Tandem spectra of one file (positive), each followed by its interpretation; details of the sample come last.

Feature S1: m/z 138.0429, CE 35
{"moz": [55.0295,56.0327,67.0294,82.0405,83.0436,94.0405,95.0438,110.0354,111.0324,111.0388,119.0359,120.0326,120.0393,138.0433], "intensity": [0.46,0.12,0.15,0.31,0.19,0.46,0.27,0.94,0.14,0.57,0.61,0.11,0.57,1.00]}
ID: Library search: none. Formula: undetermined. The spectrum may be mixed. Eluted at 162 s.

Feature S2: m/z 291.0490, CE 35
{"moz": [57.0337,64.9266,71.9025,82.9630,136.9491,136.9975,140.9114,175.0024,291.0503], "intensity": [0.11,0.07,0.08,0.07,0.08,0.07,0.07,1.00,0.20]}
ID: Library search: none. Formula candidates: C8H12N4O6P+, score 0.15. Eluted at 166 s.

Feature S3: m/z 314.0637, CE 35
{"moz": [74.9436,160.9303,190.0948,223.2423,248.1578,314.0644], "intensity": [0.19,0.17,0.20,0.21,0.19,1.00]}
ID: The ion is C11H17KNO7+. This ion alone may not settle the call. Eluted at 167 s.

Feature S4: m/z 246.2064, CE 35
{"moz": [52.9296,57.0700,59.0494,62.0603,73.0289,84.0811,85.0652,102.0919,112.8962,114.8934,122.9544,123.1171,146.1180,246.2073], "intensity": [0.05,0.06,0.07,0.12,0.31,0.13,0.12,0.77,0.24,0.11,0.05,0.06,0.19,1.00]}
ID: Ion formula probably C13H28NO3+. Estimated probability 0.68. Eluted at 168 s.
Peak assignments: 57.0700 = C4H9+ loss of C9H19NO3; 59.0494 = C3H7O+ loss of C10H21NO2; 62.0603 = C2H8NO+ loss of C11H20O2; 73.0289 = C3H5O2+ loss of C10H23NO; 84.0811 = C5H10N+ loss of C8H18O3; 85.0652 = C5H9O+ loss of C8H19NO2; 102.0919 = C5H12NO+ loss of C8H16O2; 123.1171 = C9H15+ loss of C4H13NO3; 146.1180 = C7H16NO2+ loss of C6H12O; 246.2073 = C13H28NO3+ precursor
Chance of each structure for C13H27NO3 [M+H]+: CC1(C)CC(OCCO)CC(C)(C)N1CCO, p=0.43; 1,3-bis(2-hydroxyethyl)-2,2,6,6-tetramethylpiperidin-4-ol, CC1(C)CC(O)C(CCO)C(C)(C)N1CCO, p=0.03; something else, p=0.54

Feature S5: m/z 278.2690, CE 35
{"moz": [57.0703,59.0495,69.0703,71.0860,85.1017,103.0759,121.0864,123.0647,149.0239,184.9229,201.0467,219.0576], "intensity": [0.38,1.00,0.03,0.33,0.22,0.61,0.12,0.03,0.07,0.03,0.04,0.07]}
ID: [M+NH4]+ of C15H32O3; a weak lead is 1-[2-(2-methoxyethoxy)ethoxy]decane, CCCCCCCCCCOCCOCCOC or something close to it. Estimated probability 0.52. Eluted at 161 s.
Peak assignments: 57.0703 = C4H9+; 59.0495 = C3H7O+; 71.0860 = C5H11+; 85.1017 = C6H13+ loss of C9H23NO3; 103.0759 = C5H11O2+ loss of C10H25NO; 121.0864 = C5H13O3+ loss of C10H23N
Chance of each structure for C15H32O3 [M+NH4]+: 1-[2-(2-methoxyethoxy)ethoxy]decane, CCCCCCCCCCOCCOCCOC, p=0.52; 2-(1-decoxypropan-2-yloxy)ethanol, CCCCCCCCCCOCC(C)OCCO, p=0.04; something else, p=0.44

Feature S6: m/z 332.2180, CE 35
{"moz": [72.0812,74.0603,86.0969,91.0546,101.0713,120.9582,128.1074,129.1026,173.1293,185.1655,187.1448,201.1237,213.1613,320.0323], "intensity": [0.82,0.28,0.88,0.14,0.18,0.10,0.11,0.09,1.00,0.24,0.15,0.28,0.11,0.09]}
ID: Likely formula C15H29N3O5 ([M+H]+, ion C15H30N3O5+). Estimated probability 0.95. Eluted at 163 s.
Peak assignments: 72.0812 = C4H10N+; 74.0603 = C3H8NO+; 86.0969 = C5H12N+; 91.0546 = C7H7+; 101.0713 = C4H9N2O+; 128.1074 = C7H14NO+; 129.1026 = C6H13N2O+; 173.1293 = C8H17N2O2+ loss of C7H13NO3; 185.1655 = C10H21N2O+ loss of C5H9NO4; 187.1448 = C9H19N2O2+ loss of C6H11NO3; 201.1237 = C9H17N2O3+ loss of C6H13NO2; 213.1613 = C11H21N2O2+ loss of C4H9NO3
Chance of each structure for C15H29N3O5 [M+H]+: Thr-Val-Leu, CC(C)CC(NC(=O)C(NC(=O)C(N)C(C)O)C(C)C)C(=O)O, p=0.21; Thr-Val-Ile, CCC(C)C(NC(=O)C(NC(=O)C(N)C(C)O)C(C)C)C(=O)O, p=0.09; something else, p=0.70

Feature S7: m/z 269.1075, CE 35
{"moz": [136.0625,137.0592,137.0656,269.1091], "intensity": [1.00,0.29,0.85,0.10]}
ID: [M+H]+ of C10H13N5O4, probably Adenosine, Nc1ncnc2c1ncn2C1OC(CO)C(O)C1O. The selected precursor is its M+1 isotope peak. Estimated probability 0.73. Eluted at 165 s.

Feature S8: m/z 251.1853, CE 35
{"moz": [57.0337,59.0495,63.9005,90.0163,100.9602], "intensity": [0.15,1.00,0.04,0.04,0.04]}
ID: Tentatively Tetrapropylene glycol, CC(O)COC(C)COC(C)COC(C)CO (C12H26O5, [M+H]+). Likely class: Organooxygen compounds. Estimated probability 0.56. Eluted at 168 s.
Peak assignments: 57.0337 = C3H5O+ loss of C9H22O4; 59.0495 = C3H7O+ loss of C9H20O4
Chance of each structure for C12H26O5 [M+H]+: Tetrapropylene glycol, CC(O)COC(C)COC(C)COC(C)CO, p=0.56; CC(O)COC(C)COCC(C)OCC(C)O, p=0.09; CCC(O)OC(C)COCC(C)OC(O)CC, p=0.05; 1-[2-[2-(2-hydroxypropoxy)propoxy]propoxy]propan-2-ol, CC(O)COCC(C)OCC(C)OCC(C)O, p=0.03; something else, p=0.27

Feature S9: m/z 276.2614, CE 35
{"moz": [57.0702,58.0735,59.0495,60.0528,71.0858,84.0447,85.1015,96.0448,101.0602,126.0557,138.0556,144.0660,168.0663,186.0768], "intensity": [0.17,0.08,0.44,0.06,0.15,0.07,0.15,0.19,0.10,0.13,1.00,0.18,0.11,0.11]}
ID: The ion is C16H35O3+. The selected precursor is its M+1 isotope peak. Eluted at 162 s.

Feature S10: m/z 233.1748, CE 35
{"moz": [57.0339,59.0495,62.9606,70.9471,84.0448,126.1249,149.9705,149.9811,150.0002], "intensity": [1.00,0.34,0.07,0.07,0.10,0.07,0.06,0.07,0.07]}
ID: Ion formula probably C12H25O4+. Estimated probability 0.86. Eluted at 156 s.
Peak assignments: 57.0339 = C3H5O+ loss of C9H20O3; 59.0495 = C3H7O+ loss of C9H18O3

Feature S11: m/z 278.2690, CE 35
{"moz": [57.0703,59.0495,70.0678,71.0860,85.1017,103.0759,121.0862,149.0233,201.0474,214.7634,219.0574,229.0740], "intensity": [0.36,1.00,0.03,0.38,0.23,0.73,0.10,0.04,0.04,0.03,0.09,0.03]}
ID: [M+NH4]+ of C15H32O3; a weak lead is 1-[2-(2-methoxyethoxy)ethoxy]decane, CCCCCCCCCCOCCOCCOC or something close to it. Likely class: Organooxygen compounds. Estimated probability 0.52. Eluted at 166 s.
Peak assignments: 57.0703 = C4H9+; 59.0495 = C3H7O+; 71.0860 = C5H11+; 85.1017 = C6H13+ loss of C9H23NO3; 103.0759 = C5H11O2+ loss of C10H25NO; 121.0862 = C5H13O3+ loss of C10H23N
Chance of each structure for C15H32O3 [M+NH4]+: 1-[2-(2-methoxyethoxy)ethoxy]decane, CCCCCCCCCCOCCOCCOC, p=0.52; 2-(1-decoxypropan-2-yloxy)ethanol, CCCCCCCCCCOCC(C)OCCO, p=0.04; something else, p=0.44

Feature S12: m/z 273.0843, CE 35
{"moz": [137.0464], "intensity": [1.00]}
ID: Ion formula probably C10H9N8O2+. Estimated probability 0.87. Eluted at 164 s.
Peak assignments: 137.0464 = C5H5N4O+ loss of C5H4N4O

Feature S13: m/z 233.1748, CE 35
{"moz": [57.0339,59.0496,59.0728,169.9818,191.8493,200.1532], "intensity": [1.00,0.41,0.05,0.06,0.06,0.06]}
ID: Ion formula probably C12H25O4+. Estimated probability 0.87. Eluted at 166 s.
Peak assignments: 57.0339 = C3H5O+ loss of C9H20O3; 59.0496 = C3H7O+ loss of C9H18O3
Chance of each structure: 3-[3-(3-prop-2-enoxypropoxy)propoxy]propan-1-ol, C=CCOCCCOCCCOCCCO as [M+H]+, p=0.05; Tetrapropylene glycol, CC(O)COC(C)COC(C)COC(C)CO as [M+H-H2O]+, p=0.05; CC=COC(C)COCC(C)OCC(C)O as [M+H]+ (in silico), p=0.03; something else, p=0.87

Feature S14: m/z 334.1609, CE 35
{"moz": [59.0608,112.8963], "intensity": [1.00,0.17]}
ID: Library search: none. Formula candidates: C13H24N3O7+, score 0.52. Top candidate: [M+H]+ of C13H23N3O7. Eluted at 166 s.

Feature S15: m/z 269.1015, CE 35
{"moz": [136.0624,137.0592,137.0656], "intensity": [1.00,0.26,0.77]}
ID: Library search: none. Formula: undetermined. The spectrum may be mixed. Eluted at 162 s.

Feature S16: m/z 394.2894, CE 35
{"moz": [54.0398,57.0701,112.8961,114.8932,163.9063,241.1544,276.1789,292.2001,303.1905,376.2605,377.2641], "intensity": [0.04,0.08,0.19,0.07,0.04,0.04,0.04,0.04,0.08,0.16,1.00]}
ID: Ion formula probably C21H37N4O3+. The selected precursor is its M+1 isotope peak. Eluted at 159 s.

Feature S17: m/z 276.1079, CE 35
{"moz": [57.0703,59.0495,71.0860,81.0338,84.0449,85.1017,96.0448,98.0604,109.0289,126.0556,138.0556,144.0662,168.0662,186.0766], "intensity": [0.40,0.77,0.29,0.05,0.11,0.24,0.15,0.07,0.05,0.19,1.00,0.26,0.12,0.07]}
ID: [M+H-H2O]+ of C11H19NO8, probably N-Acetylmuramic Acid, CC(=O)NC1C(O)OC(CO)C(O)C1OC(C)C(=O)O. Likely class: Organooxygen compounds. Estimated probability 0.80. The spectrum may be mixed. Eluted at 165 s.
Peak assignments: 57.0703 = C4H9+; 59.0495 = C3H7O+; 71.0860 = C5H11+; 81.0338 = C5H5O+ loss of C6H13NO6; 84.0449 = C4H6NO+ loss of C7H12O6; 85.1017 = C6H13+ loss of C5H5NO7; 96.0448 = C5H6NO+ loss of C6H12O6; 98.0604 = C5H8NO+ loss of C6H10O6; 109.0289 = C6H5O2+ loss of C5H13NO5; 126.0556 = C6H8NO2+ loss of C5H10O5; 138.0556 = C7H8NO2+ loss of C4H10O5; 144.0662 = C6H10NO3+ loss of C5H8O4; 168.0662 = C8H10NO3+ loss of C3H8O4; 186.0766 = C8H12NO4+ loss of C3H6O3
Chance of each structure: N-Acetylmuramic Acid, CC(=O)NC1C(O)OC(CO)C(O)C1OC(C)C(=O)O as [M+H-H2O]+, p=0.87; CC(=O)NC1C2COC(O2)C(O)C1OC(C)C(=O)O as [M+H]+, p=0.03; something else, p=0.10

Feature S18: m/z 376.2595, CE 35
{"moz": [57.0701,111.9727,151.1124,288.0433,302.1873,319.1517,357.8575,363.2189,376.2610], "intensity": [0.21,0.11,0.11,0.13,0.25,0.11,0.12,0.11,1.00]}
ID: The ion is C21H34N3O3+. This scan alone may not settle the call. Eluted at 159 s.

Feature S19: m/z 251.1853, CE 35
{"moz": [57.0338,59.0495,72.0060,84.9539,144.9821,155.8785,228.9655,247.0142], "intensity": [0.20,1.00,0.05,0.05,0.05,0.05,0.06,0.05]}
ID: Tentatively Tetrapropylene glycol, CC(O)COC(C)COC(C)COC(C)CO (C12H26O5, [M+H]+). Likely class: Organooxygen compounds. Estimated probability 0.67. Eluted at 163 s.
Peak assignments: 57.0338 = C3H5O+ loss of C9H22O4; 59.0495 = C3H7O+ loss of C9H20O4
Chance of each structure for C12H26O5 [M+H]+: Tetrapropylene glycol, CC(O)COC(C)COC(C)COC(C)CO, p=0.67; CC(O)COC(C)COCC(C)OCC(C)O, p=0.05; something else, p=0.28

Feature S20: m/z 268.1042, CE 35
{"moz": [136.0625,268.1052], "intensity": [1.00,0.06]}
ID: [M+H]+ of C10H13N5O4, probably Adenosine, Nc1ncnc2c1ncn2C1OC(CO)C(O)C1O. This scan alone may not settle the call. Estimated probability 0.73. Eluted at 165 s.
Peak assignments: 136.0625 = C5H6N5+ protonated adenine; 268.1052 = C10H14N5O4+ precursor
Chance of each structure for C10H13N5O4 [M+H]+: Adenosine, Nc1ncnc2c1ncn2C1OC(CO)C(O)C1O, p=0.73; something else, p=0.27

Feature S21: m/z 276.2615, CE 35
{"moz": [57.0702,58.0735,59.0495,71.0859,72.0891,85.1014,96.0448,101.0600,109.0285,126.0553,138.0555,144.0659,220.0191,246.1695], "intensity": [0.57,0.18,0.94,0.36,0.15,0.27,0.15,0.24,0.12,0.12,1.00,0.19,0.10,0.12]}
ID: Likely formula C16H34O3 ([M+H]+, ion C16H35O3+). The selected precursor is its M+1 isotope peak. Estimated probability 0.89. Eluted at 158 s.

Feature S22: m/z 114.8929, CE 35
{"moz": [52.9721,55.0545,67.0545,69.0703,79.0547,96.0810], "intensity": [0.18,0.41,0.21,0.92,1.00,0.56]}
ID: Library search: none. Formula: undetermined. The spectrum may be mixed. Eluted at 164 s.

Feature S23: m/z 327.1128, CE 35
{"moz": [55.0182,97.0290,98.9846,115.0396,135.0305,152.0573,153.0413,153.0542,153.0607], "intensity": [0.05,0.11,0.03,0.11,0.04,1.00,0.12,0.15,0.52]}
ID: Ion formula probably C12H16N5O6+. The selected precursor is its M+1 isotope peak. Estimated probability 0.70. Eluted at 167 s.

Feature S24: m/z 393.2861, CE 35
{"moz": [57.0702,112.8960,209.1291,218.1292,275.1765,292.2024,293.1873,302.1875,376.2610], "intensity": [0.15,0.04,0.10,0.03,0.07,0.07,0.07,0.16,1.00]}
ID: Tentatively CC(C)(C)C(=O)Nc1cc(NC(=O)C(C)(C)C)cc(NC(=O)C(C)(C)C)c1 (C21H33N3O3, [M+NH4]+). Likely class: Benzene and substituted derivatives. Estimated probability 0.65. Eluted at 164 s.
Peak assignments: 57.0702 = C4H9+; 209.1291 = C11H17N2O2+ loss of C10H20N2O; 275.1765 = C16H23N2O2+ loss of C5H14N2O; 292.2024 = C16H26N3O2+ loss of C5H11NO; 293.1873 = C16H25N2O3+ loss of C5H12N2; 376.2610 = C21H34N3O3+ loss of NH3
Chance of each structure for C21H33N3O3 [M+NH4]+: CC(C)(C)C(=O)Nc1cc(NC(=O)C(C)(C)C)cc(NC(=O)C(C)(C)C)c1, p=0.65; N-[3,5-bis(2-methylbutanoylamino)phenyl]-2-methylbutanamide, CCC(C)C(=O)Nc1cc(NC(=O)C(C)CC)cc(NC(=O)C(C)CC)c1, p=0.05; something else, p=0.30

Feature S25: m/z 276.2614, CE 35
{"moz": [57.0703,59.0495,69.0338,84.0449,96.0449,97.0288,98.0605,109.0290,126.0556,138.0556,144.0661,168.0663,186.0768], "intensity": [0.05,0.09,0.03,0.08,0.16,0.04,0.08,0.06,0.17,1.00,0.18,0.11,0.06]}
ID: Ion formula probably C16H35O3+. The selected precursor is its M+1 isotope peak. The spectrum may be mixed. Eluted at 167 s.

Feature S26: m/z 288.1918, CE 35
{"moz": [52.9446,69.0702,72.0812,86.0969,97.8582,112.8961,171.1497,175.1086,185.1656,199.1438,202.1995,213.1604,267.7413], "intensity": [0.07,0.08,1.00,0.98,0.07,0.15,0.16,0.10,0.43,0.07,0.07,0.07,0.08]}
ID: [M+H]+ of C13H25N3O4; a weak lead is Ile-Val-Gly, CCC(C)C(N)C(=O)NC(C(=O)NCC(=O)O)C(C)C or something close to it. Estimated probability 0.51. Eluted at 166 s.
Peak assignments: 69.0702 = C5H9+; 72.0812 = C4H10N+; 86.0969 = C5H12N+; 171.1497 = C9H19N2O+ loss of C4H7NO3; 175.1086 = C7H15N2O3+ loss of C6H11NO; 185.1656 = C10H21N2O+ loss of C3H5NO3; 213.1604 = C11H21N2O2+ loss of C2H5NO2
Chance of each structure for C13H25N3O4 [M+H]+: Ile-Val-Gly, CCC(C)C(N)C(=O)NC(C(=O)NCC(=O)O)C(C)C, p=0.43; Val-Ile-Gly, CCC(C)C(NC(=O)C(N)C(C)C)C(=O)NCC(=O)O, p=0.04; something else, p=0.53

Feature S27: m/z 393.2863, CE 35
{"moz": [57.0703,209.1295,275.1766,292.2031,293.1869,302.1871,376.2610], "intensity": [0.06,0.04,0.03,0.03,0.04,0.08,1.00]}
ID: Tentatively CC(C)(C)C(=O)Nc1cc(NC(=O)C(C)(C)C)cc(NC(=O)C(C)(C)C)c1 (C21H33N3O3, [M+NH4]+). Likely class: Benzene and substituted derivatives. Estimated probability 0.66. Eluted at 158 s.
Peak assignments: 57.0703 = C4H9+; 209.1295 = C11H17N2O2+ loss of C10H20N2O; 293.1869 = C16H25N2O3+ loss of C5H12N2; 376.2610 = C21H34N3O3+ loss of NH3
Chance of each structure for C21H33N3O3 [M+NH4]+: CC(C)(C)C(=O)Nc1cc(NC(=O)C(C)(C)C)cc(NC(=O)C(C)(C)C)c1, p=0.66; N-[3,5-bis(2-methylbutanoylamino)phenyl]-2-methylbutanamide, CCC(C)C(=O)Nc1cc(NC(=O)C(C)CC)cc(NC(=O)C(C)CC)c1, p=0.05; something else, p=0.29

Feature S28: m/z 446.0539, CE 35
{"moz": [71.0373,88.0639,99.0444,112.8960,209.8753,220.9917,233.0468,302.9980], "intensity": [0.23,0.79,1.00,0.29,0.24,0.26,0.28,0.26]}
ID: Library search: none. Formula candidates: C23H13ClN3O5+, score 0.32; C12H20N3O11S2+, score 0.11. Eluted at 155 s.

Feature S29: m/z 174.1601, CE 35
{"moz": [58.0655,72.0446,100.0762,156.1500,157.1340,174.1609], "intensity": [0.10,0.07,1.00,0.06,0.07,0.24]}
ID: [M+H]+ of C8H19N3O; a weak lead is N-[3-(3-aminopropylamino)propyl]acetamide, CC(=O)NCCCNCCCN or something close to it. Likely class: Carboxylic acids and derivatives. Estimated probability 0.52. Eluted at 161 s.
Peak assignments: 58.0655 = C3H8N+ loss of C5H12N2O; 72.0446 = C3H6NO+ loss of C5H14N2; 100.0762 = C5H10NO+ loss of C3H10N2; 156.1500 = C8H18N3+ loss of H2O; 157.1340 = C8H17N2O+ loss of NH3; 174.1609 = C8H20N3O+ precursor
Chance of each structure for C8H19N3O [M+H]+: N-[3-(3-aminopropylamino)propyl]acetamide, CC(=O)NCCCNCCCN, p=0.38; something else, p=0.62

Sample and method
Sample origin: Vibrio cholerae
Mass spectrometer: Thermo Fusion Orbitrap
Material: bacterial cells
Method: hilic pos
Strain: N16961 background
Run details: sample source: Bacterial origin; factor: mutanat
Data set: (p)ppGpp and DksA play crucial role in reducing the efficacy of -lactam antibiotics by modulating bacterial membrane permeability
